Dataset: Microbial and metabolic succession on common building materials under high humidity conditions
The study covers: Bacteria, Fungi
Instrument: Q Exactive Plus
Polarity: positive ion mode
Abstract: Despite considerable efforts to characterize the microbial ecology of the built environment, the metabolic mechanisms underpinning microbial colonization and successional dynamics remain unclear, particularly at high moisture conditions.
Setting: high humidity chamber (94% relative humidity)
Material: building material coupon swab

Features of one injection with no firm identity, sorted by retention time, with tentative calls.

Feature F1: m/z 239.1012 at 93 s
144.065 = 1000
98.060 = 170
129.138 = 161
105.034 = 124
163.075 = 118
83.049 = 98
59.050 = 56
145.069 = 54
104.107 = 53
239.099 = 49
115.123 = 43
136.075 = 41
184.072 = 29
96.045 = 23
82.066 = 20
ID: Best ion formula, uncertain: C11H15N2O4+.
Peaks: 59.050: C3H7O+ | 83.049: C5H7O+ | 98.060: C5H8NO+ | 105.034: C7H5O+ | 136.075: C8H10NO+ | 144.065: C6H10NO3+ (loss of C5H5NO) | 163.075: C10H11O2+ (loss of CH4N2O2)
Possible structures for C11H14N2O4 [M+H]+ (probability): 0.15 2-(4-pyridin-3-yloxybutanoylamino)acetic acid, O=C(O)CNC(=O)CCCOc1cccnc1 | 0.85 none of these

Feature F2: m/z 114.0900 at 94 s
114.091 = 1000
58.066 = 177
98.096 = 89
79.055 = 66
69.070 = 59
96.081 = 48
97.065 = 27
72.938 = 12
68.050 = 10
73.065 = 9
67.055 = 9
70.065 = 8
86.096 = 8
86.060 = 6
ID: Ion C6H12NO+, likely [M+H]+ of C6H11NO; structure open.
Peaks: 58.066: C3H8N+ (loss of C3H4O) | 67.055: C5H7+ (loss of CH5NO) | 68.050: C4H6N+ (loss of C2H6O) | 69.070: C5H9+ (loss of CH3NO) | 70.065: C4H8N+ (loss of C2H4O) | 73.065: C4H9O+ (loss of C2H3N) | 79.055: C6H7+ (loss of H2O + NH3) | 86.096: C5H12N+ (loss of CO) | 96.081: C6H10N+ (loss of H2O) | 97.065: C6H9O+ (loss of NH3) | 114.091: precursor

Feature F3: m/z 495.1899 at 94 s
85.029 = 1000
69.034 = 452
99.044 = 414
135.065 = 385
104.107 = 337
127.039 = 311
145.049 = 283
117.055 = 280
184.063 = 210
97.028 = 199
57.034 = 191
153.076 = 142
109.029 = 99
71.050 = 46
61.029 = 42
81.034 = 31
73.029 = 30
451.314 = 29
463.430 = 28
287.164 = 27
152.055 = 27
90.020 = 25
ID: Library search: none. Formula candidates: C30H27N2O5+, score 0.09. Fragments with one fitting formula: 117.055 C5H9O3+, 109.029 C6H5O2+, 104.107 C5H14NO+, 99.044 C5H7O2+, 97.028 C5H5O2+, 85.029 C4H5O2+, 69.034 C4H5O+, 57.034 C3H5O+. Often a marker: 104.107 (choline); isomers are possible.

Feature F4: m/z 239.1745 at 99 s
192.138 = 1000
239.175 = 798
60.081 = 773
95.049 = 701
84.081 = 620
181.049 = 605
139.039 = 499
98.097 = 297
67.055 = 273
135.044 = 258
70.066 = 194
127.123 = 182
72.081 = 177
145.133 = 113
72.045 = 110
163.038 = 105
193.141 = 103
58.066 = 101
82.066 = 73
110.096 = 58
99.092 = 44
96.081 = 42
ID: Best ion formula, uncertain: C13H23N2O2+.
Peaks: 58.066: C3H8N+ | 60.081: C3H10N+ | 67.055: C5H7+ | 70.066: C4H8N+ | 72.045: C3H6NO+ | 72.081: C4H10N+ | 82.066: C5H8N+ | 84.081: C5H10N+ | 95.049: C6H7O+ | 96.081: C6H10N+ | 98.097: C6H12N+ | 99.092: C5H11N2+ | 110.096: C7H12N+ | 127.123: C7H15N2+ | 145.133: C7H17N2O+ (loss of C6H6O) | 192.138: C12H18NO+ (loss of CH5NO) | 239.175: precursor

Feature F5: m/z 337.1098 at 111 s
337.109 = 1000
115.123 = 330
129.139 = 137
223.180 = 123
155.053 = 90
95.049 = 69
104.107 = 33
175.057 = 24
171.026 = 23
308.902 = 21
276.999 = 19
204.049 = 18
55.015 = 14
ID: Ion formula C11H22NaO10+; adduct and structure open. Another ion of the same compound would help confirm this.

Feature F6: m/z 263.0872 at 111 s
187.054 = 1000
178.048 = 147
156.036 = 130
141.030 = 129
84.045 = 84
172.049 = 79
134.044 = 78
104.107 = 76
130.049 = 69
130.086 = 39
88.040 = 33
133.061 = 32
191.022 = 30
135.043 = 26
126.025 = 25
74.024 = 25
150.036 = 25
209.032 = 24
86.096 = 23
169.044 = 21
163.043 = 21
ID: Best ion formula, uncertain: C9H15N2O7+. A better scan would help confirm this. Much of the strong signal is not assigned to this ion.

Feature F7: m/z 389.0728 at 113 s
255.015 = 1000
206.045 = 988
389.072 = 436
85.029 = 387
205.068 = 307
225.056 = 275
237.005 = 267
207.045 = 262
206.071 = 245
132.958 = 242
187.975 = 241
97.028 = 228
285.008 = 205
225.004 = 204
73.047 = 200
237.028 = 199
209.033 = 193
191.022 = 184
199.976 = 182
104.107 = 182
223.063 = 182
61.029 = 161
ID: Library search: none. No confident formula. Fragments with one fitting formula: 104.107 C5H14NO+, 97.028 C5H5O2+, 85.029 C4H5O2+, 61.029 C2H5O2+. Often a marker: 104.107 (choline); isomers are possible.

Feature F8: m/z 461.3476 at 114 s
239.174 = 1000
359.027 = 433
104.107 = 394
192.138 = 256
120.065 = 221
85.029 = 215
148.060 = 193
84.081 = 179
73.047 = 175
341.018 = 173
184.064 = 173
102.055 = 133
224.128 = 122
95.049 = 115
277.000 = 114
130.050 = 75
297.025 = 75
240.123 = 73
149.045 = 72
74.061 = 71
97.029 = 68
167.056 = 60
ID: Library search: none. No confident formula. Fragments with one fitting formula: 130.050 C5H8NO3+, 120.065 C4H10NO3+, 104.107 C5H14NO+, 102.055 C4H8NO2+, 97.029 C5H5O2+, 95.049 C6H7O+, 85.029 C4H5O2+, 84.081 C5H10N+, 74.061 C3H8NO+. Often a marker: 104.107 (choline), 84.081 (lysine or pipecolate immonium); isomers are possible.
